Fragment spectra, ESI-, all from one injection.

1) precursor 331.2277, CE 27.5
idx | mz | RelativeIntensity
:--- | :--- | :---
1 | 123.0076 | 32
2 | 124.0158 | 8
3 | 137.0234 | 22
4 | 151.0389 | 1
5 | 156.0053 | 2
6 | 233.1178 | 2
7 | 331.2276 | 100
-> C21H31O3-; most likely C21H32O3 as [M-H]-. No structure assigned.

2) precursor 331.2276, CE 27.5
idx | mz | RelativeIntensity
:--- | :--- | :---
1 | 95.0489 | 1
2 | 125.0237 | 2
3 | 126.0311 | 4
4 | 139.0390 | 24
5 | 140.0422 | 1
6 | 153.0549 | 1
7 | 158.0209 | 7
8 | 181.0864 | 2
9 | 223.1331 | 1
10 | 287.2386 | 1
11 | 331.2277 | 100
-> C21H31O3-; most likely C21H32O3 as [M-H]-. No structure assigned.

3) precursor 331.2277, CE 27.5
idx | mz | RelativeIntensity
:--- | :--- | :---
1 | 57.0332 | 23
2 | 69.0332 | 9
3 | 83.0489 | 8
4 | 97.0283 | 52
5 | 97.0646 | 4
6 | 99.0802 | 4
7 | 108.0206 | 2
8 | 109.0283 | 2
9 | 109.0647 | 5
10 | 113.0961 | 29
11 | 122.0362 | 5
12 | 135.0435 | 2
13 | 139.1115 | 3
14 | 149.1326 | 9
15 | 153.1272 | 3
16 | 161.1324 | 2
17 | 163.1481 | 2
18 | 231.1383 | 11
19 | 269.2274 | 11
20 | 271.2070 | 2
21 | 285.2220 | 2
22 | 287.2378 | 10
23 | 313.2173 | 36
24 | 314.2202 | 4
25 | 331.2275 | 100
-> C21H31O3-; most likely C21H32O3 as [M-H]-. No structure assigned.

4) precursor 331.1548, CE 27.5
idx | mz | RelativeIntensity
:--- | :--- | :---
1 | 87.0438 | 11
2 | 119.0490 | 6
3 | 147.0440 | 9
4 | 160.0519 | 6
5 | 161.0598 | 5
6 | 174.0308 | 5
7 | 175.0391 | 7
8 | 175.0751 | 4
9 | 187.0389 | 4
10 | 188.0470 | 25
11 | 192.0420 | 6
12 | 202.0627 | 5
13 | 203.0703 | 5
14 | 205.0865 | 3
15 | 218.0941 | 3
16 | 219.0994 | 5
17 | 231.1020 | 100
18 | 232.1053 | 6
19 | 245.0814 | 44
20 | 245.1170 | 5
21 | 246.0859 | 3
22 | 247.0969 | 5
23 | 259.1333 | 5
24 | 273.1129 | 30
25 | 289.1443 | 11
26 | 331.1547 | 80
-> C19H23O5-; most likely C19H24O5 as [M-H]-. No structure assigned.

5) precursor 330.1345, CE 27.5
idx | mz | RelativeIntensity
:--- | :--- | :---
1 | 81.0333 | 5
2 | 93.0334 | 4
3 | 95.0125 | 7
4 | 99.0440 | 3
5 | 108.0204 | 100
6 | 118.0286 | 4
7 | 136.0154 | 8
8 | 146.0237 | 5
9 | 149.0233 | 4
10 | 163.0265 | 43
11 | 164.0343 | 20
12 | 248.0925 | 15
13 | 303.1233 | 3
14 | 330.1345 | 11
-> C18H20NO5-; most likely C18H21NO5 as [M-H]-. No structure assigned.

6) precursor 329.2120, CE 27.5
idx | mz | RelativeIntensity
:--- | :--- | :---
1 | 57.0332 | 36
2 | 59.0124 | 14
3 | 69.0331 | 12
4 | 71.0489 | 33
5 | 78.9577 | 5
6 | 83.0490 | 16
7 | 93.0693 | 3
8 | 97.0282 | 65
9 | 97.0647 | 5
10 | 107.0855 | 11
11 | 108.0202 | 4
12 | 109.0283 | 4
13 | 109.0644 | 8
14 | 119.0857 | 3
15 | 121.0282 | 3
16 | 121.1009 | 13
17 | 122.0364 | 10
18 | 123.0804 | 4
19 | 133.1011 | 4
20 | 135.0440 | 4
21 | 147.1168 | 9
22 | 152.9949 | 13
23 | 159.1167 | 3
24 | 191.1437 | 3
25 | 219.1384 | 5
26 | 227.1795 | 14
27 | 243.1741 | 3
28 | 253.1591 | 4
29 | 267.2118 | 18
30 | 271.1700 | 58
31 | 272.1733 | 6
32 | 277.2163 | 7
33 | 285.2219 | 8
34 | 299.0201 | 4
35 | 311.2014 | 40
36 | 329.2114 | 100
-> C21H29O3-; most likely C21H30O3 as [M-H]-. No structure assigned.

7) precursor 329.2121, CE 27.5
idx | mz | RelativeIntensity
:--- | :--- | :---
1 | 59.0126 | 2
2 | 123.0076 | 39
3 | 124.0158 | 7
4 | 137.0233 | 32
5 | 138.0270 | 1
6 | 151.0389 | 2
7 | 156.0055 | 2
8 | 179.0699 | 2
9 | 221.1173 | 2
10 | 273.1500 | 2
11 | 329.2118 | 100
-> C21H29O3-; most likely C21H30O3 as [M-H]-. No structure assigned.

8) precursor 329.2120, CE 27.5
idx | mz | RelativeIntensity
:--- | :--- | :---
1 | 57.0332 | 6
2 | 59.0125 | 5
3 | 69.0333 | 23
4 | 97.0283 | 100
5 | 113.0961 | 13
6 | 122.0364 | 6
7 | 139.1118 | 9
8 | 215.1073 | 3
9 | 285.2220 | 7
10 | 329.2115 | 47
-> C21H29O3-; most likely C21H30O3 as [M-H]-. No structure assigned.

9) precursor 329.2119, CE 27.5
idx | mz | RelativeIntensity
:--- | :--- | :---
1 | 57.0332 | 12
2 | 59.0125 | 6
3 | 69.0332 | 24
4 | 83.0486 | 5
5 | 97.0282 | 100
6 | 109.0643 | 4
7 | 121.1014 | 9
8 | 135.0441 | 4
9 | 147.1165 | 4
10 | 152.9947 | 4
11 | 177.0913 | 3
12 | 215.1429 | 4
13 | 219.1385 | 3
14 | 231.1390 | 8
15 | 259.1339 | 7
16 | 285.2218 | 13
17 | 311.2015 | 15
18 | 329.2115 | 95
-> C21H29O3-; most likely C21H30O3 as [M-H]-. No structure assigned.

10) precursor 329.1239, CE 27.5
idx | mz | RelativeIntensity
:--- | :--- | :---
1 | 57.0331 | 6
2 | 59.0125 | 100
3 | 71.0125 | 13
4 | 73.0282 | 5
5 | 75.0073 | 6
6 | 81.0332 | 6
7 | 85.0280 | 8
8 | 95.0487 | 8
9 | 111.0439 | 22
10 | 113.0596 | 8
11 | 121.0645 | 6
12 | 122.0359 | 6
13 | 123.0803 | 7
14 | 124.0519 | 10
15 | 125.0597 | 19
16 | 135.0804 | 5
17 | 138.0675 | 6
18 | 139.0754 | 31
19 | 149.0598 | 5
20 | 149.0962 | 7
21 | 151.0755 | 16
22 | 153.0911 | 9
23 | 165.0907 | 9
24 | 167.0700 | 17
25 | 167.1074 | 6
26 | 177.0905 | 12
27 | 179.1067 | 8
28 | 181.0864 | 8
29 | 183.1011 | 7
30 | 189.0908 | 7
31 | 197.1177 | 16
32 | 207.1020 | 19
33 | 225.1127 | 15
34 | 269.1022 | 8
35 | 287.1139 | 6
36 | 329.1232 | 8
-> Composition C15H21O8-; not identified further.

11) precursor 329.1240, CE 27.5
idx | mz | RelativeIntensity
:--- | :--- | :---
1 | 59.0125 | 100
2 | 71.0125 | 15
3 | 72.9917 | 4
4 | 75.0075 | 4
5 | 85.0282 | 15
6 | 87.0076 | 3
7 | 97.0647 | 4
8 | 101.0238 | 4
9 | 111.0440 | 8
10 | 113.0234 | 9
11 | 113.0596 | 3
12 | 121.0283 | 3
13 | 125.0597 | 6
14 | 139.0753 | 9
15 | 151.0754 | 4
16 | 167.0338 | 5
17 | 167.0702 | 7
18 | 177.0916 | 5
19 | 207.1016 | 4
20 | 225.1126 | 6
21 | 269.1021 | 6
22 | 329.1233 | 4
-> Composition C15H21O8-; not identified further.

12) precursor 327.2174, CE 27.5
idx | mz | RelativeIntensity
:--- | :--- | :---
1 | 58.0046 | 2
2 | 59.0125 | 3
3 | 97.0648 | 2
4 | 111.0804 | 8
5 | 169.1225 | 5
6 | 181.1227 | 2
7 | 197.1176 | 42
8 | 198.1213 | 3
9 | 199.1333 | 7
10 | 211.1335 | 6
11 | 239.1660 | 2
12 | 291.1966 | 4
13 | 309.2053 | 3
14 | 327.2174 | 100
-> Best ion formula, uncertain: C18H31O5-. The call may need more than this one scan.

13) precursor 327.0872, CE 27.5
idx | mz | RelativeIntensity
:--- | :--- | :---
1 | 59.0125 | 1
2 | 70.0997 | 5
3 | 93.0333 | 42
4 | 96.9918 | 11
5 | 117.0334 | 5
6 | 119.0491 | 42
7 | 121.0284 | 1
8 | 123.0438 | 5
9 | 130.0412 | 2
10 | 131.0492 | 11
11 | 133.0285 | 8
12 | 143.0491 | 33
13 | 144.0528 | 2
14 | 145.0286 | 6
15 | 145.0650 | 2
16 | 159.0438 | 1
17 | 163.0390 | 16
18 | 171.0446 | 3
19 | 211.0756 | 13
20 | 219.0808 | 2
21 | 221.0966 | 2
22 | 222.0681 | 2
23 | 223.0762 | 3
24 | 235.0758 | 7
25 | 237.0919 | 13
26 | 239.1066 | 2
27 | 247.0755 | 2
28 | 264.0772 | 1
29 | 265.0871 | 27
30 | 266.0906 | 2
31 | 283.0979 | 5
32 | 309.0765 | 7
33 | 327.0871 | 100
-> Losses from the precursor: H2O to 309.0765, CO2 to 283.0979. Fragments with one fitting formula: 130.0412 C7H4N3-. Formula: undetermined. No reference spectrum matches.

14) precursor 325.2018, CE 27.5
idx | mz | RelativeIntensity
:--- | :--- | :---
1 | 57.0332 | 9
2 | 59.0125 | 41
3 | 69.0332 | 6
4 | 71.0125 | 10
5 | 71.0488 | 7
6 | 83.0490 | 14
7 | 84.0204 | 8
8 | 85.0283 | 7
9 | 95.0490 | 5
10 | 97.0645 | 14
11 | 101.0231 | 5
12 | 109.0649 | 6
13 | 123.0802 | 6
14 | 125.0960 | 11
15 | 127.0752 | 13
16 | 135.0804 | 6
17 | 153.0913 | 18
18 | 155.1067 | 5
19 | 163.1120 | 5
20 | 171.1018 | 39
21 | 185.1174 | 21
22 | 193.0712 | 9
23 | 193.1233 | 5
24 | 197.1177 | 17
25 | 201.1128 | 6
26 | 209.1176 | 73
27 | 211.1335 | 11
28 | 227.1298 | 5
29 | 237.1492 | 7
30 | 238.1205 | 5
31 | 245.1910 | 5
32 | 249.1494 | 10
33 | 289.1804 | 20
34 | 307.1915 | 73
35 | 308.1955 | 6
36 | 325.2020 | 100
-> Losses from the precursor: H2O to 307.1915, 2 H2O to 289.1804. Formula: undetermined. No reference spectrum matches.

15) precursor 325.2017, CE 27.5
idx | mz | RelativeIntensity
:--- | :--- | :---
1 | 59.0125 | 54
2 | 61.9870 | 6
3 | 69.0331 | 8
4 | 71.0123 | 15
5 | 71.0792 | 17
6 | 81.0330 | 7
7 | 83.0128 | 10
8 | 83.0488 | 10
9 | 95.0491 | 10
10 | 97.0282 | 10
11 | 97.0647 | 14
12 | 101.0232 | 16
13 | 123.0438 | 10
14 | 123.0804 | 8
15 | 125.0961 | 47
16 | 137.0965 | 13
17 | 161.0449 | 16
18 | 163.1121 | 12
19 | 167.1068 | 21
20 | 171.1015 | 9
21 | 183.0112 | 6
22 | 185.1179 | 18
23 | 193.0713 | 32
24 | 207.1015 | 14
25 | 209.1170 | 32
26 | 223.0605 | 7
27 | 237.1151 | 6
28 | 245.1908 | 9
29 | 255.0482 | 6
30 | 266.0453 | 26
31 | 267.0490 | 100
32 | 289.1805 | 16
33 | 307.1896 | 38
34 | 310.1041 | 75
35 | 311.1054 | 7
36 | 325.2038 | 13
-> C18H29O5-; most likely C18H30O5 as [M-H]-. No structure assigned.

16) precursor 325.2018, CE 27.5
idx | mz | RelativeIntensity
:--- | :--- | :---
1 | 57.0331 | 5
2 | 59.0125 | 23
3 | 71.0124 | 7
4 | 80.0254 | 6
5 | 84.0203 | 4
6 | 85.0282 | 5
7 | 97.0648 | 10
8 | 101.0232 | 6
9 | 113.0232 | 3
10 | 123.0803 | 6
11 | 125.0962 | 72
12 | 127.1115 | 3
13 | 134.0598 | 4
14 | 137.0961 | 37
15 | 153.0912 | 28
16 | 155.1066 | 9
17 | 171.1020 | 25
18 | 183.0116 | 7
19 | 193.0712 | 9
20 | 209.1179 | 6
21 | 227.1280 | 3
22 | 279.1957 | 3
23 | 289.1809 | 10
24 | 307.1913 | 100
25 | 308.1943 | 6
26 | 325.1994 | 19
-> Losses from the precursor: H2O to 307.1913, 2 H2O to 289.1809. Fragments with one fitting formula: 80.0254 C3H2N3-. Formula: undetermined. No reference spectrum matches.

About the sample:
Study organism: Citrus trifoliata
MS platform: Q Exactive
Project: Reference metabolome of Citrus trifoliata, several tissues, redundant spectra removed
